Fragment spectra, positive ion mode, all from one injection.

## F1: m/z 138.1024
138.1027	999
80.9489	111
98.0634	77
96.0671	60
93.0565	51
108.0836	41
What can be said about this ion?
Tentative composition C7H12N3+. RT = 572 s

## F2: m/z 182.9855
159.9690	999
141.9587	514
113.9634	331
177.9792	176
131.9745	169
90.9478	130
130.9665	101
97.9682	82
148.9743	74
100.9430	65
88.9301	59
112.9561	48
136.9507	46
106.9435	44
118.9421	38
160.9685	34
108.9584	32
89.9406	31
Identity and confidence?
Reads as inorganic or metal-containing ion. RT = 606 s

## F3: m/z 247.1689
124.0876	999	C6H10N3+ (loss of C6H9N3)
80.9479	222
189.1243	110
125.0916	89
148.0863	89	C8H10N3+ (loss of C4H9N3)
206.1092	78
136.9744	58
162.9973	56
164.0851	51
117.9604	49
165.1140	49	C8H13N4+ (loss of C4H6N2)
83.0612	47	C4H7N2+ (loss of C8H12N4)
120.9911	47
123.0861	45
75.9491	42
189.0765	42
247.1708	38
110.0814	36
112.1205	36
107.0575	33
128.1179	33
134.0719	31
What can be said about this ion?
Tentative composition C12H19N6+. This scan alone may not settle the call. RT = 573 s

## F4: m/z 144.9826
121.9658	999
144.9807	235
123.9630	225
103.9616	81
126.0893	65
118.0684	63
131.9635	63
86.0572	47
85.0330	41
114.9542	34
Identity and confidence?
Reads as inorganic or metal-containing ion. RT = 566 s

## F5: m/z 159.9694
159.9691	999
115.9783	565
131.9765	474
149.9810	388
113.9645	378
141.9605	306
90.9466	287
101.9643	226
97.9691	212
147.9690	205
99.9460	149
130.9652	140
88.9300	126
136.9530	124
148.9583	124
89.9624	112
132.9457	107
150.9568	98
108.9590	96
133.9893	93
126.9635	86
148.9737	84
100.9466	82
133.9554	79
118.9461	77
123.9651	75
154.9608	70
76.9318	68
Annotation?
Tentative composition C4H2NO4S+. This scan alone may not settle the call. RT = 607 s

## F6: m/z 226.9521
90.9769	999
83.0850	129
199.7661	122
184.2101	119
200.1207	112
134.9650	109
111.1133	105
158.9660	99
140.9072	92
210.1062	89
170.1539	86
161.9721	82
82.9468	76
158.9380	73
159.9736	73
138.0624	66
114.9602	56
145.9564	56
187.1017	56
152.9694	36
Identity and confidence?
Likely salt cluster ion: C3H3O6Na4+. This scan alone may not settle the call. RT = 597 s

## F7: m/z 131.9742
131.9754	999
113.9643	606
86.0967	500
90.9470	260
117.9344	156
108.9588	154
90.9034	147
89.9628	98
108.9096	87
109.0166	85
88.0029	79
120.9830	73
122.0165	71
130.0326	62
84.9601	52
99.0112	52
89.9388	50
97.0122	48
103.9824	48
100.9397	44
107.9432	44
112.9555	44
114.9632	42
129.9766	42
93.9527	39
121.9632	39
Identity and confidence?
Likely iron adduct ion: FeC2H6NO2+. This scan alone may not settle the call. RT = 607 s

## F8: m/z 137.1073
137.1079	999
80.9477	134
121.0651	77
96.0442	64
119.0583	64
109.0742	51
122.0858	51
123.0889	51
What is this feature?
C8H13N2+; most likely C8H12N2 as [M+H]+. No structure assigned. RT = 570 s

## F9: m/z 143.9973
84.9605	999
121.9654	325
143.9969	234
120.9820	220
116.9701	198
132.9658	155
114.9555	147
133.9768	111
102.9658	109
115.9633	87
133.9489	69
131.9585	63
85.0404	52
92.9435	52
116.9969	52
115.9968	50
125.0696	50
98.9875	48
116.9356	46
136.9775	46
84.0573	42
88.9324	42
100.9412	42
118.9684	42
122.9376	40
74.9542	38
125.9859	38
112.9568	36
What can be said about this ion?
Reads as inorganic or metal-containing ion. This scan alone may not settle the call. RT = 604 s

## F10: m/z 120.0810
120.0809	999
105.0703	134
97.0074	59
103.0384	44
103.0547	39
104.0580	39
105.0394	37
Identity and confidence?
Ion formula C8H10N+; adduct and structure open. RT = 587 s

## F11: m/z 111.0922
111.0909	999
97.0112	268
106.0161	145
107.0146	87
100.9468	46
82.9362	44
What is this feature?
Tentative composition C6H11N2+. RT = 590 s

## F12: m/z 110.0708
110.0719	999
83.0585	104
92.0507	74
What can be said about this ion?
Tentative composition C5H8N3+. This scan alone may not settle the call. RT = 588 s

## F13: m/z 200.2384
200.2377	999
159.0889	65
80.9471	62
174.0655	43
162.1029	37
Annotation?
Tentative composition C13H30N+. RT = 596 s

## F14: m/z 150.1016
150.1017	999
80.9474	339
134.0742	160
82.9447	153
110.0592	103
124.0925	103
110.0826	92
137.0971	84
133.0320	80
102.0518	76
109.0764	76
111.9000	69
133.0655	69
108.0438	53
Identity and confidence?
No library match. No formula scored well. Fragments with one fitting formula: 109.0764 C6H9N2+. RT = 594 s

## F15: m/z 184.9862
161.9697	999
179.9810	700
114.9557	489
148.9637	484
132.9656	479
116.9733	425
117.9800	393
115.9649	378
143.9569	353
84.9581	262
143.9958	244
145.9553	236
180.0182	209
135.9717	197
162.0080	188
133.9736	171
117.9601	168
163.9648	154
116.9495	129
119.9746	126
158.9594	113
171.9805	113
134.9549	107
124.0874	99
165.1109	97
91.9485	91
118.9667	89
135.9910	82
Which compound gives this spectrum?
Reads as inorganic or metal-containing ion. RT = 603 s

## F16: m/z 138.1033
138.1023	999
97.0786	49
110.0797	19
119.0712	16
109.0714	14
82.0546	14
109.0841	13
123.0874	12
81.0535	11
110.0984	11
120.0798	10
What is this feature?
Ion formula C7H12N3+; adduct and structure open. This scan alone may not settle the call. RT = 600 s

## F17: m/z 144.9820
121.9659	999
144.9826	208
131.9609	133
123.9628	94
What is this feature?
Reads as inorganic or metal-containing ion. RT = 598 s

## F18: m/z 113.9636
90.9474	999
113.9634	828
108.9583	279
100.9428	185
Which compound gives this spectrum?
Reads as inorganic or metal-containing ion. RT = 606 s

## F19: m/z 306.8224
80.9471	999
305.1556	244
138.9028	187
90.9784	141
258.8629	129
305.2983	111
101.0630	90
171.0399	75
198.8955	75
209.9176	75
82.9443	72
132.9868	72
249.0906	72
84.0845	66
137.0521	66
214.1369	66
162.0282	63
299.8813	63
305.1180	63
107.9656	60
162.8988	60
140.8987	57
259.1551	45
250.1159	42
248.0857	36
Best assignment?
Reads as inorganic or metal-containing ion. This scan alone may not settle the call. RT = 565 s

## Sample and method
Source: Escherichia coli
MS platform: maXis 4G
Preparation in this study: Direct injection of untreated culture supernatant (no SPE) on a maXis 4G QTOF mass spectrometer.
This injection: setting: American Gut bloom isolates; extract: untreated, no SPE; material: culture supernatant; method: direct injection, maXis 4G
Study: AMG Bloom Attack untreated supernatant
